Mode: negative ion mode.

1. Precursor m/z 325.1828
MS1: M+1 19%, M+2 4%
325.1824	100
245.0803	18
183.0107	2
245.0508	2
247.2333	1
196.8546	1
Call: Ion formula probably C18H29O3S-. RT 75 s. Energy setting: 30.

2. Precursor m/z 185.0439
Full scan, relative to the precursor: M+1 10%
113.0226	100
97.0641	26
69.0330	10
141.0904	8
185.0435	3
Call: C8H9O5-; most likely C8H10O5 as [M-H]-. No structure assigned. Estimated probability 0.85. RT 75 s. Energy setting: 30.
Assigned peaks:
- 69.0330 C4H5O-
- 97.0641 C6H9O-
- 113.0226 C5H5O3-
- 185.0435 C8H9O5- (precursor)
Possible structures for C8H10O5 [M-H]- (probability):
- 3-(2,6-dioxooxan-3-yl)propanoic acid, O=C(O)CCC1CCC(=O)OC1=O (0.11)
- other (0.89)

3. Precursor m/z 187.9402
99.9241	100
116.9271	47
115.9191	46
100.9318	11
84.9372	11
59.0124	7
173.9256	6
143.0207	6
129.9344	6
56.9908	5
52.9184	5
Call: Reads as inorganic or metal-containing ion. Estimated probability 0.80. RT 77 s. Energy setting: 30.

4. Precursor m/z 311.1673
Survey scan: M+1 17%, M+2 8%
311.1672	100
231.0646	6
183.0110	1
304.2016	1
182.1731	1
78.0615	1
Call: The ion is C17H27O3S-. A better scan would help confirm this. RT 78 s. Energy setting: 30.

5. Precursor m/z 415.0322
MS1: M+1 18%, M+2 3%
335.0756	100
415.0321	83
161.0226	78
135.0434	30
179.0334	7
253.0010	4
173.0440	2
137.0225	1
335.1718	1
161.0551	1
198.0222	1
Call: Ion formula probably C16H15O11S-. Estimated probability 0.58. RT 78 s. Energy setting: 30.
Assigned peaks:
- 135.0434 C8H7O2-
- 161.0226 C9H5O3-
- 179.0334 C9H7O4-
- 253.0010 C7H9O8S-
- 335.0756 C16H15O8-
- 415.0321 C16H15O11S- (precursor)
Possible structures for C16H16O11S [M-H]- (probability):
- O=C(C=Cc1ccc(O)c(O)c1)OC1CC(C(=O)O)=CC(O)C1OS(=O)(=O)O (0.27)
- other (0.73)

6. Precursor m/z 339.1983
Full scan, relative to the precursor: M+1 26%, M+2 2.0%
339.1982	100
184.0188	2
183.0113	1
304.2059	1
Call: Ion formula probably C19H31O3S-. Estimated probability 0.64. RT 81 s. Energy setting: 30.
Assigned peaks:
- 183.0113 C8H7O3S-
- 184.0188 C8H8O3S-•
- 339.1982 C19H31O3S- (precursor)

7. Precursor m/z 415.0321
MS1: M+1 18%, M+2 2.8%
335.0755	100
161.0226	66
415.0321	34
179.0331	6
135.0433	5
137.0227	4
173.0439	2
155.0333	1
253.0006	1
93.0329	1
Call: Ion formula probably C16H15O11S-. Estimated probability 0.58. RT 85 s. Energy setting: 30.
Assigned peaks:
- 135.0433 C8H7O2-
- 137.0227 C7H5O3-
- 161.0226 C9H5O3-
- 179.0331 C9H7O4-
- 335.0755 C16H15O8-
- 415.0321 C16H15O11S- (precursor)
Possible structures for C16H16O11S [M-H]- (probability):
- O=C(C=Cc1ccc(O)c(O)c1)OC1CC(C(=O)O)=CC(O)C1OS(=O)(=O)O (0.27)
- other (0.73)

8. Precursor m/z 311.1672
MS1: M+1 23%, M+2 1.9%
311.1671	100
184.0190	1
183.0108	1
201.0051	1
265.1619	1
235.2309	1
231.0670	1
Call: The ion is C17H27O3S-. Likely class: Benzene and substituted derivatives. A better scan would help confirm this. Estimated probability 0.98. RT 85 s. Energy setting: 30.
Assigned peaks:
- 183.0108 C8H7O3S-
- 184.0190 C8H8O3S-•
- 265.1619 C16H25OS-
- 311.1671 C17H27O3S- (precursor)

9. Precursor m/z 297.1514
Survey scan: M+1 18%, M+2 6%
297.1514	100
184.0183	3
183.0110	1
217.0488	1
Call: C16H25O3S-; most likely C16H26O3S as [M-H]-. No structure assigned. Likely class: Benzene and substituted derivatives. A better scan would help confirm this. Estimated probability 0.92. RT 85 s. Energy setting: 30.
Assigned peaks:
- 183.0110 C8H7O3S-
- 184.0183 C8H8O3S-•
- 297.1514 C16H25O3S- (precursor)
Possible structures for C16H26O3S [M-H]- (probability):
- 4-decan-2-ylbenzenesulfonic acid, CCCCCCCCC(C)c1ccc(S(=O)(=O)O)cc1 (0.21)
- 4-decan-3-ylbenzenesulfonic acid, CCCCCCCC(CC)c1ccc(S(=O)(=O)O)cc1 (0.05)
- C10-LAS, CCCCCCC(CCC)c1ccc(S(=O)(=O)O)cc1 (0.04)
- 4-decan-5-ylbenzenesulfonic acid, CCCCCC(CCCC)c1ccc(S(=O)(=O)O)cc1 (0.04)
- other (0.66)

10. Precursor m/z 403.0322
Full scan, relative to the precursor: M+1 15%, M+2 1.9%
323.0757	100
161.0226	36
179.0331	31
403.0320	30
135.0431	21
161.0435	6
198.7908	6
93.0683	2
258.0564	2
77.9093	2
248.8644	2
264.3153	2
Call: Ion formula probably C15H15O11S-. Estimated probability 0.64. RT 87 s. Energy setting: 30.
Assigned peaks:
- 135.0431 C8H7O2-
- 161.0226 C9H5O3-
- 161.0435 C6H9O5-
- 179.0331 C9H7O4-
- 323.0757 C15H15O8-
- 403.0320 C15H15O11S- (precursor)
Possible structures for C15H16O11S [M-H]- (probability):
- O=C(C=Cc1ccc(O)c(O)c1)OCC(O)C1CC(OS(=O)(=O)O)C(=O)O1 (in silico) (0.07)
- O=C(C=Cc1ccc(O)c(O)c1)OCC(OS(=O)(=O)O)C1CC(O)C(=O)O1 (in silico) (0.03)
- other (0.90)

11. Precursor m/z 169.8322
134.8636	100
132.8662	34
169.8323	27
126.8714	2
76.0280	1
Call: Reads as inorganic or metal-containing ion. A better scan would help confirm this. Estimated probability 0.78. RT 87 s. Energy setting: 30.

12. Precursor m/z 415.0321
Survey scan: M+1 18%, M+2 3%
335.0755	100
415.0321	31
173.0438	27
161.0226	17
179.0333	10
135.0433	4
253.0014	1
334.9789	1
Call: Ion formula probably C16H15O11S-. Estimated probability 0.58. RT 88 s. Energy setting: 30.
Assigned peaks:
- 135.0433 C8H7O2-
- 161.0226 C9H5O3-
- 173.0438 C7H9O5-
- 179.0333 C9H7O4-
- 335.0755 C16H15O8-
- 415.0321 C16H15O11S- (precursor)
Possible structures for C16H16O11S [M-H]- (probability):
- O=C(C=Cc1ccc(O)c(O)c1)OC1CC(C(=O)O)=CC(O)C1OS(=O)(=O)O (0.27)
- other (0.73)

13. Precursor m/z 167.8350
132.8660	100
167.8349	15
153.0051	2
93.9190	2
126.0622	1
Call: Reads as inorganic or metal-containing ion. Estimated probability 0.65. RT 89 s. Energy setting: 30.

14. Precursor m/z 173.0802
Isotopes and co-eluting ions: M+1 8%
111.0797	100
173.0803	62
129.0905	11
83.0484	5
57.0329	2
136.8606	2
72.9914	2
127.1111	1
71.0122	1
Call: [M-H]- of C8H14O4, probably Suberic acid, O=C(O)CCCCCCC(=O)O. Likely class: Fatty Acyls. Estimated probability 0.82. RT 91 s. Energy setting: 30.
Assigned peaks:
- 83.0484 C5H7O-
- 111.0797 C7H11O-
- 129.0905 C7H13O2-
- 173.0803 C8H13O4- (precursor)
Possible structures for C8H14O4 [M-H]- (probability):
- Suberic acid, O=C(O)CCCCCCC(=O)O (0.82)
- other (0.18)

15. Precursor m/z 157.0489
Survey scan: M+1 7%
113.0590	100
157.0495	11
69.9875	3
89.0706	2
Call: C7H9O4-; most likely C7H10O4 as [M-H]-. No structure assigned. A better scan would help confirm this. Estimated probability 0.92. RT 94 s. Energy setting: 30.
Assigned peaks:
- 113.0590 C6H9O2-
- 157.0495 C7H9O4- (precursor)

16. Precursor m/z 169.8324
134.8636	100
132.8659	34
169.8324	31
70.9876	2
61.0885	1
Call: Reads as inorganic or metal-containing ion. A better scan would help confirm this. Estimated probability 0.77. RT 94 s. Energy setting: 30.

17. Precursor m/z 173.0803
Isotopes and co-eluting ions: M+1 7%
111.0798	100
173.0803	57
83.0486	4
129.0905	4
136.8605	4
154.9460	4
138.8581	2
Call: [M-H]- of C8H14O4, probably Suberic acid, O=C(O)CCCCCCC(=O)O. Likely class: Fatty Acyls. Estimated probability 0.81. RT 97 s. Energy setting: 30.
Assigned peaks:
- 83.0486 C5H7O-
- 111.0798 C7H11O-
- 129.0905 C7H13O2-
- 173.0803 C8H13O4- (precursor)
Possible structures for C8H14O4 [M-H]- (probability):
- Suberic acid, O=C(O)CCCCCCC(=O)O (0.81)
- other (0.19)

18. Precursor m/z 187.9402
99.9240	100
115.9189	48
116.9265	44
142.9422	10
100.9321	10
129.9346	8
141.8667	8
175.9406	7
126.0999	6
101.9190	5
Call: Reads as inorganic or metal-containing ion. Estimated probability 0.80. RT 97 s. Energy setting: 30.

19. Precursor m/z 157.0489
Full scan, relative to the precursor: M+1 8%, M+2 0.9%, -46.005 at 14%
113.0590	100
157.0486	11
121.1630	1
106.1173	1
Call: The ion is C7H9O4-. A better scan would help confirm this. Estimated probability 0.98. RT 97 s. Energy setting: 30.
Assigned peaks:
- 113.0590 C6H9O2-
- 157.0486 C7H9O4- (precursor)

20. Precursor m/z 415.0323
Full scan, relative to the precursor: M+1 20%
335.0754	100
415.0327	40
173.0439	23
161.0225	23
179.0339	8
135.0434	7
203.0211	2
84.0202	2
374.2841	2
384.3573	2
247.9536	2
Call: Ion formula probably C16H15O11S-. Estimated probability 0.58. RT 99 s. Energy setting: 30.
Assigned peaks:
- 135.0434 C8H7O2-
- 161.0225 C9H5O3-
- 173.0439 C7H9O5-
- 179.0339 C9H7O4-
- 335.0754 C16H15O8-
- 415.0327 C16H15O11S- (precursor)
Possible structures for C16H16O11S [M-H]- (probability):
- O=C(C=Cc1ccc(O)c(O)c1)OC1CC(C(=O)O)=CC(O)C1OS(=O)(=O)O (0.27)
- other (0.73)

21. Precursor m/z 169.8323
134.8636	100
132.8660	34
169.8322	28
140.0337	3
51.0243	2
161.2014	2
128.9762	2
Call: Reads as inorganic or metal-containing ion. A better scan would help confirm this. Estimated probability 0.78. RT 99 s. Energy setting: 30.

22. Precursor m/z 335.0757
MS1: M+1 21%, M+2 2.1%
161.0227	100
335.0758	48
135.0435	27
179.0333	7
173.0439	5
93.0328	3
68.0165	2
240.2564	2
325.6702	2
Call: C16H15O8-; most likely C16H16O8 as [M-H]-. No structure assigned. Likely class: Cinnamic acids and derivatives. Estimated probability 0.87. RT 100 s. Energy setting: 30.
Assigned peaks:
- 135.0435 C8H7O2-
- 161.0227 C9H5O3-
- 173.0439 C7H9O5-
- 179.0333 C9H7O4-
- 335.0758 C16H15O8- (precursor)
Possible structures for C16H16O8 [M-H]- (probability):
- 3-Caffeoylquinic acid lactone, O=C(C=Cc1ccc(O)c(O)c1)OC1CC2(O)CC(OC2=O)C1O (0.10)
- 4-Caffeoyl-1,5-quinide, O=C(C=Cc1ccc(O)c(O)c1)OC1C(O)CC2(O)CC1OC2=O (0.09)
- 4-o-caffeoylshikimic acid, O=C(C=Cc1ccc(O)c(O)c1)OC1C(O)C=C(C(=O)O)CC1O (0.04)
- Dactylifric acid, O=C(C=Cc1ccc(O)c(O)c1)OC1C=C(C(=O)O)CC(O)C1O (0.04)
- O=C(C=Cc1ccc(O)c(O)c1)OC1CC2(O)CC(O)C1OC2=O (0.03)
- other (0.70)

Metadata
Mass spectrometer: Thermo Q Exactive Plus Orbitrap
Sample metadata: run type: pooled QC; method: HILIC, negative mode; material: Jejunum
Study: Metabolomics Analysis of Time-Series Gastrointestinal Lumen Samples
